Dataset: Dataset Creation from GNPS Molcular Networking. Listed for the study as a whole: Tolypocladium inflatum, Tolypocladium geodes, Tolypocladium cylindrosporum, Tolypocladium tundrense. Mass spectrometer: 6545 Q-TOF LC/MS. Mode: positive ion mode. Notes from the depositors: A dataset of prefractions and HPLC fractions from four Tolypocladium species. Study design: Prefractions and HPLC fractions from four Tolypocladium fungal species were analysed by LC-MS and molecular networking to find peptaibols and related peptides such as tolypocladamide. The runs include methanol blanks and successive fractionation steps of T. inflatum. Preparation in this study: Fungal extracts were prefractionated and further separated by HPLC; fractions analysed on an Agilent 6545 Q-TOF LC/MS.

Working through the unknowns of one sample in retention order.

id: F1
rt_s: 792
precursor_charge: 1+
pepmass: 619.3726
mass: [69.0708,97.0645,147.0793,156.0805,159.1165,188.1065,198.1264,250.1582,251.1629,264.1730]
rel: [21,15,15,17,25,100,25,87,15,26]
annotation: [null,"C6H9O+","C10H11O+","C11H10N+","C12H15+","C12H14NO+","C14H16N+","C18H20N+",null,"C19H22N+"]
Assignment: Best ion formula, uncertain: C37H51N2O6+. This scan alone may not settle the call. Estimated probability 0.78.
Chance of each structure for C37H47NO6 [M+NH4]+: Janthitrem A, C=C(C)C1OC2CCC3(C)C4(C)c5[nH]c6cc7c(cc6c5CC4CCC3(O)C23OC3C1O)C(O)C1C7=CC(C)(C)OC1(C)C: 0.06; CC(C)(O)C1OC2CCC3(C)C(O)(CCC4Cc5c([nH]c6ccc7c(c56)CC5C(C7=O)C(C)(C)OC5(C)C)C43C)C2=CC1=O: 0.06; not listed: 0.88

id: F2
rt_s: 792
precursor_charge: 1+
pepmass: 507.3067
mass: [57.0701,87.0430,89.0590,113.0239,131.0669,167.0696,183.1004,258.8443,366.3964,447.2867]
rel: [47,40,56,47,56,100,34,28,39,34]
annotation: ["C4H9+","C4H7O2+",null,"C5H5O3+",null,"C9H11O3+","C10H15O3+",null,null,"C28H40NaO3+"]
Assignment: Best ion formula, uncertain: C30H44NaO5+. Class: Prenol lipids. Estimated probability 0.66.
Chance of each structure for C30H44O5 [M+Na]+: Nalanthalide, C=C1CCC2C(C)(CCC=C(C)C)C(OC(C)=O)CCC2(C)C1Cc1c(OC)oc(C)c(C)c1=O: 0.46; not listed: 0.54

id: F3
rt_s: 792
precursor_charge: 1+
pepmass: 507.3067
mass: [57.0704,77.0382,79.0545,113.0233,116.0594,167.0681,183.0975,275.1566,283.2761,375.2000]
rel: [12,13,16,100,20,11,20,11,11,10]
annotation: ["C4H9+","C6H5+","C6H7+","C5H5O3+",null,"C7H12NaO3+",null,null,null,null]
Assignment: Best ion formula, uncertain: C30H44NaO5+. Estimated probability 0.71.

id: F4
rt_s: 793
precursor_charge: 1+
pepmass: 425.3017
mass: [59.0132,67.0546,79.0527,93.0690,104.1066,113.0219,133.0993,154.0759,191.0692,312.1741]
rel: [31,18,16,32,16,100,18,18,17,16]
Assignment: Low-mass fragments fit 104.1066 C5H14NO+, 93.0690 C7H9+, 67.0546 C5H7+, 59.0132 C2H3O2+. Commonly read as 104.1066 (choline), though other structures fit. Formula: undetermined. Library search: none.

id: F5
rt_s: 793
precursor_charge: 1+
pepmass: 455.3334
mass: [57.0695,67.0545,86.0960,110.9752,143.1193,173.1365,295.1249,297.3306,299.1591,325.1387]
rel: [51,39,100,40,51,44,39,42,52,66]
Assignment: Low-mass fragments fit 86.0960 C5H12N+, 67.0545 C5H7+, 57.0695 C4H9+. Commonly read as 86.0960 (leucine or isoleucine immonium), though other structures fit. Formula: undetermined. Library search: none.

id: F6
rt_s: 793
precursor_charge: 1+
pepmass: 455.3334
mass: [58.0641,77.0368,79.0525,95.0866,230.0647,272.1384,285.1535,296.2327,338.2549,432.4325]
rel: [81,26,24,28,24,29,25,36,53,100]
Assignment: Low-mass fragments fit 58.0641 C3H8N+. Formula: undetermined. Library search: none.

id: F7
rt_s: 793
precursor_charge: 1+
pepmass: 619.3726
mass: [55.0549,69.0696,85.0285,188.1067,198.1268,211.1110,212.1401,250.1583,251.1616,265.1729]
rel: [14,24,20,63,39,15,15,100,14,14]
annotation: ["C4H7+","C5H9+","C4H5O2+","C12H14NO+","C14H16N+","C15H15O+",null,"C18H20N+",null,null]
Assignment: Best ion formula, uncertain: C37H51N2O6+. This scan alone may not settle the call. Estimated probability 0.78.
Chance of each structure for C37H47NO6 [M+NH4]+: Janthitrem A, C=C(C)C1OC2CCC3(C)C4(C)c5[nH]c6cc7c(cc6c5CC4CCC3(O)C23OC3C1O)C(O)C1C7=CC(C)(C)OC1(C)C: 0.06; CC(C)(O)C1OC2CCC3(C)C(O)(CCC4Cc5c([nH]c6ccc7c(c56)CC5C(C7=O)C(C)(C)OC5(C)C)C43C)C2=CC1=O: 0.06; not listed: 0.88

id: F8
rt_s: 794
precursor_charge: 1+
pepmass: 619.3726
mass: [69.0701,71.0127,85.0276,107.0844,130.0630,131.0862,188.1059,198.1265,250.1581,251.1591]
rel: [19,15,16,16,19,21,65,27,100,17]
annotation: ["C5H9+","C3H3O2+","C4H5O2+","C8H11+",null,"C10H11+","C12H14NO+","C14H16N+","C18H20N+",null]
Assignment: Best ion formula, uncertain: C37H51N2O6+. This scan alone may not settle the call. Estimated probability 0.77.
Chance of each structure for C37H47NO6 [M+NH4]+: Janthitrem A, C=C(C)C1OC2CCC3(C)C4(C)c5[nH]c6cc7c(cc6c5CC4CCC3(O)C23OC3C1O)C(O)C1C7=CC(C)(C)OC1(C)C: 0.06; CC(C)(O)C1OC2CCC3(C)C(O)(CCC4Cc5c([nH]c6ccc7c(c56)CC5C(C7=O)C(C)(C)OC5(C)C)C43C)C2=CC1=O: 0.06; not listed: 0.88

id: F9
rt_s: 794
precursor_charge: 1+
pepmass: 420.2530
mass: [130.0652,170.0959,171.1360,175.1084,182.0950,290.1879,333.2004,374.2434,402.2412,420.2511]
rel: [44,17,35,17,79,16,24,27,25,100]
annotation: ["C9H8N+","C12H12N+",null,null,"C13H12N+","C18H26O3+•",null,null,"C27H32NO2+","C27H34NO3+ precursor"]
Assignment: Best ion formula, uncertain: C27H34NO3+. Estimated probability 0.78.
Chance of each structure: 13-Desoxypaxilline, CC(C)(O)C1OC2CCC3(C)C(CCC4Cc5c([nH]c6ccccc56)C43C)C2=CC1=O as [M+H]+: 0.18; Paxillinol, CC(C)(O)C1OC2CCC3(C)C(O)(CCC4Cc5c([nH]c6ccccc56)C43C)C2=CC1O as [M+H-H2O]+: 0.08; C=C(C)C1OC2CCC3(C)C(O)(CCC4Cc5c([nH]c6ccccc56)C43C)C2=CC1O as [M+H]+: 0.07; not listed: 0.67

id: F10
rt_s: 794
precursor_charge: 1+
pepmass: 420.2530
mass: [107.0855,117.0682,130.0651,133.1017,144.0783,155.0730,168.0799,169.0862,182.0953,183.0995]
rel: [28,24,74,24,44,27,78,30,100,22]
annotation: ["C8H11+",null,"C9H8N+","C10H13+",null,"C11H9N+•","C12H10N+",null,"C13H12N+",null]
Assignment: Best ion formula, uncertain: C27H34NO3+. Class: Naphthopyrans. Estimated probability 0.54.
Chance of each structure for C27H33NO3 [M+H]+: C=C(C)C1OC2CCC3(C)C(O)(CCC4Cc5c([nH]c6ccccc56)C43C)C2=CC1O: 0.09; 13-Desoxypaxilline, CC(C)(O)C1OC2CCC3(C)C(CCC4Cc5c([nH]c6ccccc56)C43C)C2=CC1=O: 0.08; not listed: 0.83

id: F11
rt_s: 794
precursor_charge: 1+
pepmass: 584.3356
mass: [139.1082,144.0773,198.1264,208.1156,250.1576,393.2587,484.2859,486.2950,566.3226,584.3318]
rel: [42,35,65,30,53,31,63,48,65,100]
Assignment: Losses from the precursor: H2O to 566.3226. Ranked ion formulas (unconfirmed): C29H50N3O7S+, score 0.31. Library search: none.

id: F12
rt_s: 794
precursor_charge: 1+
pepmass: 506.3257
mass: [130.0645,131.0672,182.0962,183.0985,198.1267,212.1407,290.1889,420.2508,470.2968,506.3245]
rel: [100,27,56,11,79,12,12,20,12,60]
annotation: ["C9H8N+",null,"C13H12N+",null,"C14H16N+",null,"C21H24N+","C27H34NO3+",null,"C32H44NO4+ precursor"]
Assignment: Best ion formula, uncertain: C32H44NO4+. Estimated probability 0.82.
Chance of each structure for C32H43NO4 [M+H]+: CC(C)=CCOC(C)(C)C1OC2CCC3(C)C(CCC4Cc5c([nH]c6ccccc56)C43C)C23OC3C1O: 0.18; Fusaindoterpene B, CC(=O)OCC(=O)OC1CCC2(C)C(CCC3Cc4c([nH]c5ccccc45)C32C)C1(C)CCC=C(C)C: 0.10; not listed: 0.72

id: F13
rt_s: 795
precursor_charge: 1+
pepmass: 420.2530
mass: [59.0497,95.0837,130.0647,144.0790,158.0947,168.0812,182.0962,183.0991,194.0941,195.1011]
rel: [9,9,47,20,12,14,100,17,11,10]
annotation: ["C3H7O+",null,"C9H8N+",null,null,"C12H10N+","C13H12N+",null,"C11H14O3+•","C11H15O3+"]
Assignment: Best ion formula, uncertain: C27H34NO3+. Estimated probability 0.53.
Chance of each structure: 13-Desoxypaxilline, CC(C)(O)C1OC2CCC3(C)C(CCC4Cc5c([nH]c6ccccc56)C43C)C2=CC1=O as [M+H]+: 0.10; C=C(C)C1OC2CCC3(C)C(O)(CCC4Cc5c([nH]c6ccccc56)C43C)C2=CC1O as [M+H]+: 0.10; Paxillinol, CC(C)(O)C1OC2CCC3(C)C(O)(CCC4Cc5c([nH]c6ccccc56)C43C)C2=CC1O as [M+H-H2O]+: 0.07; not listed: 0.73

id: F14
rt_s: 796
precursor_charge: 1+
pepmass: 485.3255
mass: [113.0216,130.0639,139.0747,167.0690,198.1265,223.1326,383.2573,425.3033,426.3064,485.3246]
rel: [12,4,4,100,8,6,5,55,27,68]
annotation: [null,null,"C8H11O2+","C9H11O3+ (*Cc1c(OC)oc(C)c(C)c1=O)",null,"C13H19O3+","C25H35O3+","C28H41O3+",null,"C30H45O5+ precursor"]
Assignment: Likely Nalanthalide, C=C1CCC2C(C)(CCC=C(C)C)C(OC(C)=O)CCC2(C)C1Cc1c(OC)oc(C)c(C)c1=O (C30H44O5, [M+H]+). Class: Prenol lipids. Estimated probability 0.77.
Chance of each structure for C30H44O5 [M+H]+: Nalanthalide, C=C1CCC2C(C)(CCC=C(C)C)C(OC(C)=O)CCC2(C)C1Cc1c(OC)oc(C)c(C)c1=O: 0.77; not listed: 0.23

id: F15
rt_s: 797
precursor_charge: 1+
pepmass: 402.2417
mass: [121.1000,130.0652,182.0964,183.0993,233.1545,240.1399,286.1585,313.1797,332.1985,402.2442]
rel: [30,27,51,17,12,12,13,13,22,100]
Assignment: Best ion formula, uncertain: C27H32NO2+. This ion alone may not settle the call.

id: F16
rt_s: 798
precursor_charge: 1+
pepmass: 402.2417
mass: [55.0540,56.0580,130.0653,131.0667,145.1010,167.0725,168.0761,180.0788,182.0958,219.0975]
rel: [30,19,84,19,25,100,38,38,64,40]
annotation: ["C4H7+",null,"C9H8N+",null,"C11H13+","C12H9N+•",null,null,"C13H12N+",null]
Assignment: Best ion formula, uncertain: C27H32NO2+. Estimated probability 0.54.
Chance of each structure: CC12CCC(O)CC1=CCC1C2CCC2(C=O)C(n3ccc4ccccc43)=CCC12 as [M+H]+: 0.09; CC12CC(=O)C3C(CC=C4CC(O)CCC43C)C1CC=C2n1ccc2ccccc21 as [M+H]+: 0.05; CC12CC(=O)C(O)CC1=CCC1C2CCC2(C)C(n3ccc4ccccc43)=CCC12 as [M+H]+: 0.05; C=C(C)C1OC2C=CC3(C)C(CCC4Cc5c([nH]c6ccccc56)C43C)C2=CC1O as [M+H]+ (in silico): 0.04; C=C(C)C1OC2CCC3(C)C(O)(CCC4Cc5c([nH]c6ccccc56)C43C)C2=CC1O as [M+H-H2O]+: 0.04; not listed: 0.73

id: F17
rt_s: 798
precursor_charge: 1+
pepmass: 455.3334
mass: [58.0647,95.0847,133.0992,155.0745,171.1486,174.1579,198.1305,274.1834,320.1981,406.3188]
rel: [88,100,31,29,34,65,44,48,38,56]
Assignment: Low-mass fragments fit 95.0847 C7H11+, 58.0647 C3H8N+. Formula: undetermined. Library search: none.

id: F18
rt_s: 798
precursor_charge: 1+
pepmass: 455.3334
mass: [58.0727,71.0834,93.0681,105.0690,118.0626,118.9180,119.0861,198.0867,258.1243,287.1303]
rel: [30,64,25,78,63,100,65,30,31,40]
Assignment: Low-mass fragments fit 119.0861 C9H11+, 105.0690 C8H9+. Formula: undetermined. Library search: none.

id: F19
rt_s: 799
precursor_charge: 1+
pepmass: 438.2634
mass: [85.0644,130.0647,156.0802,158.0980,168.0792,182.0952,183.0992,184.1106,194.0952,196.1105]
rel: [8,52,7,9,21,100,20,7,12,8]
annotation: ["C5H9O+","C9H8N+","C11H10N+",null,null,"C13H12N+",null,null,"C14H12N+",null]
Assignment: Best ion formula, uncertain: C27H36NO4+. This ion alone may not settle the call. Estimated probability 0.82.

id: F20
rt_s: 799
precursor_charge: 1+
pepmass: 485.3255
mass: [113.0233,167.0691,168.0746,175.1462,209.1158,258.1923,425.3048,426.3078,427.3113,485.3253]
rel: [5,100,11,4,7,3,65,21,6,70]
annotation: ["C5H5O3+","C9H11O3+ (*Cc1c(OC)oc(C)c(C)c1=O)",null,null,"C12H17O3+",null,"C28H41O3+",null,null,"C30H45O5+ precursor"]
Assignment: Likely Nalanthalide, C=C1CCC2C(C)(CCC=C(C)C)C(OC(C)=O)CCC2(C)C1Cc1c(OC)oc(C)c(C)c1=O (C30H44O5, [M+H]+). Class: Prenol lipids. Estimated probability 0.77.
Chance of each structure for C30H44O5 [M+H]+: Nalanthalide, C=C1CCC2C(C)(CCC=C(C)C)C(OC(C)=O)CCC2(C)C1Cc1c(OC)oc(C)c(C)c1=O: 0.77; not listed: 0.23

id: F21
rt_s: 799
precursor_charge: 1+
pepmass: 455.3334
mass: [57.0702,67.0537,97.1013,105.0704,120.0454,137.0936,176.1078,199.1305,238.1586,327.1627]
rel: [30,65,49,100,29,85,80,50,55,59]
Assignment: Low-mass fragments fit 105.0704 C8H9+, 97.1013 C7H13+, 67.0537 C5H7+, 57.0702 C4H9+. Formula: undetermined. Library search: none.

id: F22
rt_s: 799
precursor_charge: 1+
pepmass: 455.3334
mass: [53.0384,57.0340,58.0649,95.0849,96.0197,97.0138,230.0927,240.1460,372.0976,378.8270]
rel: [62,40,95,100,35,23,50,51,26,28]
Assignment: Low-mass fragments fit 95.0849 C7H11+, 58.0649 C3H8N+, 57.0340 C3H5O+, 53.0384 C4H5+. Formula: undetermined. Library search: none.

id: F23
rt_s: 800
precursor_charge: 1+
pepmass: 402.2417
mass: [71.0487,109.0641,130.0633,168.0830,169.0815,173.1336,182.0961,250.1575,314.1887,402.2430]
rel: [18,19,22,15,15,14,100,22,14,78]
annotation: ["C4H7O+","C7H9O+",null,null,null,null,"C13H12N+","C18H20N+","C23H24N+","C27H32NO2+ precursor"]
Assignment: Best ion formula, uncertain: C27H32NO2+. Estimated probability 0.57.

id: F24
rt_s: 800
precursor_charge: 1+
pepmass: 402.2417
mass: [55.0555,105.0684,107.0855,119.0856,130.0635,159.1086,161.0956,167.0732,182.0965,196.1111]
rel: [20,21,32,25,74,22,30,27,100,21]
annotation: [null,null,"C8H11+","C9H11+",null,null,"C11H13O+","C12H9N+•","C13H12N+","C14H14N+"]
Assignment: Best ion formula, uncertain: C27H32NO2+. This ion alone may not settle the call. Estimated probability 0.89.

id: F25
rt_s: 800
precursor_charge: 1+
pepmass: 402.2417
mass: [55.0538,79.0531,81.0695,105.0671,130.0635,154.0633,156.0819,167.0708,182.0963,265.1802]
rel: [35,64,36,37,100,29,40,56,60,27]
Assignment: Best ion formula, uncertain: C27H32NO2+. This ion alone may not settle the call.

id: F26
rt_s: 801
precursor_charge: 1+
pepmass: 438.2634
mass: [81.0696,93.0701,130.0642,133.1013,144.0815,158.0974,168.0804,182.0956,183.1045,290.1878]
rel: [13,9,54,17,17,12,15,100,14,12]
annotation: ["C6H9+","C7H9+","C9H8N+","C10H13+","C10H10N+",null,"C12H10N+","C13H12N+","C13H13N+•","C18H26O3+•"]
Assignment: Best ion formula, uncertain: C27H36NO4+. Estimated probability 0.57.
Chance of each structure: Paxillinol, CC(C)(O)C1OC2CCC3(C)C(O)(CCC4Cc5c([nH]c6ccccc56)C43C)C2=CC1O as [M+H]+: 0.15; CC(C)(O)C1OC2CCC3(C)C(CCC4Cc5c([nH]c6ccccc56)C43C)C23OC3C1O as [M+H]+: 0.10; 4a-demethylpaspaline-3,4,4a-triol, CC(C)(O)C1OC2CCC3(C)C(CCC4Cc5c([nH]c6ccccc56)C43C)C2(O)C(O)C1O as [M+H-H2O]+: 0.05; Penerpene L, CC(C)(O)C12OC3CCC4(C)C(CCC5Cc6c([nH]c7ccccc67)C54C)C3(CC1O)O2 as [M+H]+: 0.03; not listed: 0.67

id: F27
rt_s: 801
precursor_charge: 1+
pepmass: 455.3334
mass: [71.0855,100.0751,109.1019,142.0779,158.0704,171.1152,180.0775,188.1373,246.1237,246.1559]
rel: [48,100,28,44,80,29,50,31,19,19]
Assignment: Low-mass fragments fit 158.0704 C9H8N3+, 109.1019 C8H13+, 71.0855 C5H11+. Formula: undetermined. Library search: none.

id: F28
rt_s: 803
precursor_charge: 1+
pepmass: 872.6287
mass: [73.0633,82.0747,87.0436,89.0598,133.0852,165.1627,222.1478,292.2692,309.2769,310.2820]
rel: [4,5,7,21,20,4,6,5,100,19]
annotation: [null,null,"C4H7O2+","C4H9O2+","C6H13O3+","C12H21+","C13H20NO2+",null,"C20H37O2+",null]
Assignment: C44H90NO15+; most likely C44H86O15 as [M+NH4]+. No structure assigned. Estimated probability 0.87.
Chance of each structure for C44H86O15 [M+NH4]+: CCCCCCCCC=CCCCCCCCC(=O)OCCOCCOCCOCCOCCOCCOCCOCCOCCOCCOCCOCCOCCO (in silico): 0.20; not listed: 0.80

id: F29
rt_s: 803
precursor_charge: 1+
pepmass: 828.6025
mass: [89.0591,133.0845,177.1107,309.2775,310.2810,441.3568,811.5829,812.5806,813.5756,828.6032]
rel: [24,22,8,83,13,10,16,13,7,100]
annotation: ["C4H9O2+",null,null,"C20H37O2+",null,"C26H49O5+",null,null,null,"C42H86NO14+ precursor"]
Assignment: Tentatively CCCCCCCCC=CCCCCCCCC(=O)OCCOCCOCCOCCOCCOCCOCCOCCOCCOCCOCCOCCO or a related isomer (C42H82O14, [M+NH4]+). This scan alone may not settle the call. Estimated probability 0.63.
Chance of each structure for C42H82O14 [M+NH4]+: CCCCCCCCC=CCCCCCCCC(=O)OCCOCCOCCOCCOCCOCCOCCOCCOCCOCCOCCOCCO: 0.63; not listed: 0.37

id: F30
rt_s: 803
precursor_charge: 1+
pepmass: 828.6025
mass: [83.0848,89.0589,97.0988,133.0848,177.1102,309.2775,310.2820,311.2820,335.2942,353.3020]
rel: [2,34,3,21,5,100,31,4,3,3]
annotation: [null,"C4H9O2+",null,"C6H13O3+",null,"C20H37O2+",null,null,null,null]
Assignment: Tentatively CCCCCCCCC=CCCCCCCCC(=O)OCCOCCOCCOCCOCCOCCOCCOCCOCCOCCOCCOCCO or a related isomer (C42H82O14, [M+NH4]+). Estimated probability 0.67.
Chance of each structure for C42H82O14 [M+NH4]+: CCCCCCCCC=CCCCCCCCC(=O)OCCOCCOCCOCCOCCOCCOCCOCCOCCOCCOCCOCCO: 0.67; not listed: 0.33

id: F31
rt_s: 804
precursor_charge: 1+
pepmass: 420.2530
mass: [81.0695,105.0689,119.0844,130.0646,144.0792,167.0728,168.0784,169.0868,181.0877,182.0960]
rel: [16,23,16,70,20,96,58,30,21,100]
annotation: ["C6H9+","C8H9+","C9H11+","C9H8N+",null,"C12H9N+•","C9H12O3+•","C9H13O3+","C13H11N+•","C13H12N+"]
Assignment: Best ion formula, uncertain: C27H34NO3+. Estimated probability 0.57.
Chance of each structure for C27H33NO3 [M+H]+: C=C(C)C1OC2CCC3(C)C(O)(CCC4Cc5c([nH]c6ccccc56)C43C)C2=CC1O: 0.18; 13-Desoxypaxilline, CC(C)(O)C1OC2CCC3(C)C(CCC4Cc5c([nH]c6ccccc56)C43C)C2=CC1=O: 0.08; Penijanthine A, C=C(C)C1OC2CCC3(C)C(O)(CCC4c5c([nH]c6ccccc56)CC43C)C2=CC1O: 0.04; not listed: 0.70

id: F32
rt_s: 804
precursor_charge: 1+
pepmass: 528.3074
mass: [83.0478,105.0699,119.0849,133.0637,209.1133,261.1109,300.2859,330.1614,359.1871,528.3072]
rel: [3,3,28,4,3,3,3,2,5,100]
annotation: [null,"C8H9+","C9H11+","C9H9O+","C10H18NaO3+",null,null,null,null,"C32H43NNaO4+ precursor"]
Assignment: Best ion formula, uncertain: C32H43NNaO4+. This ion alone may not settle the call. Estimated probability 0.82.

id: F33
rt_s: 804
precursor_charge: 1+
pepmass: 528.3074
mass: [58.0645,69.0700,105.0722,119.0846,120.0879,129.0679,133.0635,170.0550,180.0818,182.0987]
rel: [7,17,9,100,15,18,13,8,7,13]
annotation: ["C3H8N+","C5H9+",null,"C9H11+",null,null,null,null,null,null]
Assignment: Best ion formula, uncertain: C32H43NNaO4+. This ion alone may not settle the call. Estimated probability 0.82.

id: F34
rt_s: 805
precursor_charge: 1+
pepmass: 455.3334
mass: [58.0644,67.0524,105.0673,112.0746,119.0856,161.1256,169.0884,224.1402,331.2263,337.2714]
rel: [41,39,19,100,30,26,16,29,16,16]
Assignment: Low-mass fragments fit 119.0856 C9H11+, 58.0644 C3H8N+. Formula: undetermined. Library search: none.
